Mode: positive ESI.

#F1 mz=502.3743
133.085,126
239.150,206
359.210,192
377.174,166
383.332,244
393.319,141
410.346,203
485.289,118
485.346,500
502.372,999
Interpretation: Tentative composition C27H52NO7+. RT = 1.4 min

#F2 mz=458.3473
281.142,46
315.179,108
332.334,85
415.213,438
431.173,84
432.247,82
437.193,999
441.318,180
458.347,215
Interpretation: Tentative composition C25H48NO6+. May be an in-source fragment. Some main peaks are unassigned, so the spectrum may be mixed. RT = 1.5 min

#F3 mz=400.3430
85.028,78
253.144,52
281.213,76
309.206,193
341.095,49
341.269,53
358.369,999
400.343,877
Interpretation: The ion is C23H46NO4+. Some main peaks are unassigned, so the spectrum may be mixed. RT = 1.4 min

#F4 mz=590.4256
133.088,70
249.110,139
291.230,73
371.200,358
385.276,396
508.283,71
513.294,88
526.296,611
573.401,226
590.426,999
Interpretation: Tentative composition C31H60NO9+. This scan alone may not settle the call. Some main peaks are unassigned, so the spectrum may be mixed. RT = 1.4 min

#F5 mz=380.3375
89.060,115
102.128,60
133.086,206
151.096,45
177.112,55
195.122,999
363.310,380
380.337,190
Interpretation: Likely 3,6,9,12-Tetraoxatetracosan-1-ol, CCCCCCCCCCCCOCCOCCOCCOCCO or a close isomer (C20H42O5, [M+NH4]+). RT = 1.7 min.
Ranked candidates for C20H42O5 [M+NH4]+: 3,6,9,12-Tetraoxatetracosan-1-ol, CCCCCCCCCCCCOCCOCCOCCOCCO: 79% | 2-[2-[2-[2-(3-methylundecoxy)ethoxy]ethoxy]ethoxy]ethanol, CCCCCCCCC(C)CCOCCOCCOCCOCCO: 4% | not listed: 17%
Peaks: 151.096 C6H15O4+ | 195.122 C8H19O5+ | 363.310 C20H43O5+ loss of NH3 | 380.337 precursor

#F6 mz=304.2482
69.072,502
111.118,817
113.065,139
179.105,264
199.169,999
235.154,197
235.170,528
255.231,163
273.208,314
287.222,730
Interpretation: Tentative composition C16H34NO4+. This scan alone may not settle the call. RT = 1.6 min

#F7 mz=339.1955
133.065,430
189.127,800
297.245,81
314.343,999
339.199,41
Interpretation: Tentative composition C22H27O3+. RT = 1.5 min.
Peaks: 133.065 C9H9O+ | 189.127 C13H17O+ | 339.199 precursor

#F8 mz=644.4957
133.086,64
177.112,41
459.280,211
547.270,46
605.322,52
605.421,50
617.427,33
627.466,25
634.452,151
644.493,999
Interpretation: Likely formula C32H66O11 ([M+NH4]+, ion C32H70NO11+). This scan alone may not settle the call. RT = 1.4 min.
Ranked candidates for C32H66O11 [M+NH4]+: CCCCCCCCCCCCOCCOCCOCCOCCOCCOCCOCCOCCOCCOCCO: 21% | CCCCCCCCCCC(C)OCCOCCOCCOCCOCCOCCOCCOCCOCCOCCO (in silico): 4% | CC(C)CC(C)CC(CC(C)C)OCCOCCOCCOCCOCCOCCOCCOCCOCCOCCO: 3% | not listed: 72%
Peaks: 133.086 C6H13O3+ | 177.112 C8H17O4+ | 459.280 C20H43O11+ | 627.466 C32H67O11+ loss of NH3 | 644.493 precursor

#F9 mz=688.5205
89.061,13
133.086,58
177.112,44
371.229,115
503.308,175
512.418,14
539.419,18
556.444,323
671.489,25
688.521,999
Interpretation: Tentative composition C34H74NO12+. RT = 1.5 min.
Ranked candidates for C34H70O12 [M+NH4]+: CCCCCCCCCCCCOCCOCCOCCOCCOCCOCCOCCOCCOCCOCCOCCO: 10% | not listed: 90%
Peaks: 89.061 C4H9O2+ | 133.086 C6H13O3+ | 177.112 C8H17O4+ | 371.229 C16H35O9+ | 503.308 C22H47O12+ | 688.521 precursor

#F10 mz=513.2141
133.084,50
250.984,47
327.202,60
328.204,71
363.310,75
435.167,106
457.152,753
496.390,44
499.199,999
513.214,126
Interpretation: Neutral losses: C4H8 to 457.152, C6H6 to 435.167. RT = 1.7 min

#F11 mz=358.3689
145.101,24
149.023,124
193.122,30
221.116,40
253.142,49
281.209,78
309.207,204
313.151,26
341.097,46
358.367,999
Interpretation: Tentative composition C22H48NO2+. May be an in-source fragment. RT = 1.4 min

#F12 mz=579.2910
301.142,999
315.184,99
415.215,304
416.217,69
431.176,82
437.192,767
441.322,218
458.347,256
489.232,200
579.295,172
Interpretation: Tentative composition C32H44NaO8+. This scan alone may not settle the call. RT = 1.5 min.
Peaks: 415.215 C24H31O6+ | 437.192 C24H30NaO6+ | 579.295 precursor

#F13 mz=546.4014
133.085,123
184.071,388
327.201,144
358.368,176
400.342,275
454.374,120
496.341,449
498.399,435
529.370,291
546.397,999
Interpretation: Neutral losses: CH4S to 498.399, C6H10O4 to 400.342. RT = 1.4 min

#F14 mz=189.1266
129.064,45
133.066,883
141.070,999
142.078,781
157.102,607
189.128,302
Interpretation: The ion is C13H17O+. This scan alone may not settle the call. RT = 1.5 min.
Ranked candidates for C13H16O [M+H]+: 1-(4-ethylphenyl)-3-methylbut-2-en-1-one, CCc1ccc(C(=O)C=C(C)C)cc1: 10% | not listed: 90%
Peaks: 141.070 C11H9+ loss of C2H8O | 142.078 C11H10+• | 157.102 C12H13+ loss of CH4O | 189.128 precursor

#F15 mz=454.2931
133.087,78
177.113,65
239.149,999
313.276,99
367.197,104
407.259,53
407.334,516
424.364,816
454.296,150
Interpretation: The ion is C21H45NO7P+. Some main peaks are unassigned, so the spectrum may be mixed. RT = 1.6 min

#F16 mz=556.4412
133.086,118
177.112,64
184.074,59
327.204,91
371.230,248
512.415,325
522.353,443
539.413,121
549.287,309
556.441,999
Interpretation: Likely formula C28H58O9 ([M+NH4]+, ion C28H62NO9+). RT = 1.7 min

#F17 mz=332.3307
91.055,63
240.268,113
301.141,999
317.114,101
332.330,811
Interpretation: Tentative composition C23H42N+. This scan alone may not settle the call. Some main peaks are unassigned, so the spectrum may be mixed. RT = 1.5 min

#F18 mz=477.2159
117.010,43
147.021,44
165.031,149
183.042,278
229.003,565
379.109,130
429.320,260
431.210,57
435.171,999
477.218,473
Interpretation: Tentative composition C22H39O7P2+. RT = 1.7 min.
Peaks: 147.021 C5H8O3P+ | 165.031 C5H10O4P+ | 229.003 C5H11O6P2+ | 379.109 C15H25O7P2+ loss of C7H14 | 431.210 C21H37O5P2+ loss of CH2O2 | 435.171 C19H33O7P2+ loss of C3H6 | 477.218 precursor

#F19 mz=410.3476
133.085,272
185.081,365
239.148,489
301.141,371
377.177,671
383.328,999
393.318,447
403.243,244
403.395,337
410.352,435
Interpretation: Tentative composition C21H48NO6+. This scan alone may not settle the call. RT = 1.4 min

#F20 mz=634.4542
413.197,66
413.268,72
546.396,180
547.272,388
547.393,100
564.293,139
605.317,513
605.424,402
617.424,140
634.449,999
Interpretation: Tentative composition C33H64NO10+. This scan alone may not settle the call. RT = 1.4 min

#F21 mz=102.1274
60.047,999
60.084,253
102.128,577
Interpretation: Tentative composition C6H16N+. Some main peaks are unassigned, so the spectrum may be mixed. RT = 1.3 min

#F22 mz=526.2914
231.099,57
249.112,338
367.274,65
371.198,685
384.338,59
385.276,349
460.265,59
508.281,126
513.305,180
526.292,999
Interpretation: Tentative composition C29H40N3O6+. RT = 1.3 min.
Peaks: 231.099 C9H15N2O5+ | 249.112 C14H17O4+ | 367.274 C24H35N2O+ | 371.198 C21H27N2O4+ | 385.276 C25H37O3+ | 508.281 C29H38N3O5+ loss of H2O | 526.292 precursor

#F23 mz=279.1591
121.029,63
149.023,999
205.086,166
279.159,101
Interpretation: [M+H]+ of C16H22O4; a weak lead is Dibutyl phthalate, CCCCOC(=O)c1ccccc1C(=O)OCCCC or something close to it. RT = 1.5 min.
Ranked candidates for C16H22O4 [M+H]+: Dibutyl phthalate, CCCCOC(=O)c1ccccc1C(=O)OCCCC: 37% | Butyl isobutyl phthalate, CCCCOC(=O)c1ccccc1C(=O)OCC(C)C: 9% | Octyl hydrogen phthalate, CCCCCCCCOC(=O)c1ccccc1C(=O)O: 8% | Diisobutyl phthalate, CC(C)COC(=O)c1ccccc1C(=O)OCC(C)C: 4% | not listed: 42%
Peaks: 121.029 C7H5O2+ | 149.023 C8H5O3+ | 205.086 C12H13O3+ loss of C4H10O | 279.159 precursor

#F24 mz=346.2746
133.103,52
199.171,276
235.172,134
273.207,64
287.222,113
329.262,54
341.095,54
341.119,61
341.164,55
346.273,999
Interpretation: Tentative composition C22H36NO2+. RT = 1.6 min

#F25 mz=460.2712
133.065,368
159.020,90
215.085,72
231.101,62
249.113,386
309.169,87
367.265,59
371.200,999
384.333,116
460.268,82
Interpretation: Tentative composition C26H38NO6+. RT = 1.3 min.
Peaks: 133.065 C9H9O+ | 215.085 C17H11+ | 231.101 C14H15O3+ | 249.113 C14H17O4+ | 309.169 C17H25O5+ | 367.265 C25H35O2+ loss of CH3NO4 | 371.200 C26H27O2+ loss of H11NO4 | 460.268 precursor

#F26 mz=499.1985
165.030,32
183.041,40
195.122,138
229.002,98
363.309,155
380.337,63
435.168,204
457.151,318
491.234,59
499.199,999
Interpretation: Tentative composition C22H38NaO7P2+. This ion alone may not settle the call. RT = 1.7 min.
Peaks: 165.030 C3H11NaO4P+ | 457.151 C19H32NaO7P2+ loss of C3H6 | 499.199 precursor

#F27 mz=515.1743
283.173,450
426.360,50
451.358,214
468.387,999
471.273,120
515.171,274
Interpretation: Tentative composition C22H38KO7P2+. This ion alone may not settle the call. Some main peaks are unassigned, so the spectrum may be mixed. RT = 1.6 min

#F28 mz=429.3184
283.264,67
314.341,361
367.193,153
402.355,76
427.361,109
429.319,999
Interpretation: The ion is C22H46NaO6+. This ion alone may not settle the call. RT = 1.7 min

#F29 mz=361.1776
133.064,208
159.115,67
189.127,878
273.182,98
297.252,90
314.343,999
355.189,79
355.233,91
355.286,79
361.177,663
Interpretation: Tentative composition C22H26NaO3+. This ion alone may not settle the call. RT = 1.5 min.
Peaks: 133.064 C9H9O+ | 361.177 precursor

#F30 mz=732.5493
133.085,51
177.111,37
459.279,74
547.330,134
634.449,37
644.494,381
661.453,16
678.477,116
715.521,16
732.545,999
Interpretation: Tentative composition C36H78NO13+. RT = 1.4 min

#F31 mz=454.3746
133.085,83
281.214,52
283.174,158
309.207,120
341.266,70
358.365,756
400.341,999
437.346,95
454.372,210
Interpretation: Neutral losses: 3 H2O to 400.341. RT = 1.4 min

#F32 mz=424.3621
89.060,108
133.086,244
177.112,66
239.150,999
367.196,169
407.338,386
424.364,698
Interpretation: Likely Laureth-5, CCCCCCCCCCCCOCCOCCOCCOCCOCCO or a close isomer (C22H46O6, [M+NH4]+). RT = 1.6 min.
Ranked candidates for C22H46O6 [M+NH4]+: Laureth-5, CCCCCCCCCCCCOCCOCCOCCOCCOCCO: 78% | CCCCCCCCCCC(C)OCCOCCOCCOCCOCCO: 4% | not listed: 18%
Peaks: 239.150 C10H23O6+ | 407.338 C22H47O6+ loss of NH3 | 424.364 precursor

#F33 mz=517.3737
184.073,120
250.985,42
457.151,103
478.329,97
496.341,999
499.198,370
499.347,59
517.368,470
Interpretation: Tentative composition C26H54NaO8+. This scan alone may not settle the call. RT = 1.6 min

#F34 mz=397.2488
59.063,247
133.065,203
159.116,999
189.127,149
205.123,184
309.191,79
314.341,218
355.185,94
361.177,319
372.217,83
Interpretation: Likely formula C24H32N2O3 ([M+H]+, ion C24H33N2O3+). RT = 1.5 min.
Peaks: 133.065 C9H9O+ | 159.116 C12H15+ | 189.127 C13H17O+ | 205.123 C13H17O2+

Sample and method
Run type: pooled QC
Title: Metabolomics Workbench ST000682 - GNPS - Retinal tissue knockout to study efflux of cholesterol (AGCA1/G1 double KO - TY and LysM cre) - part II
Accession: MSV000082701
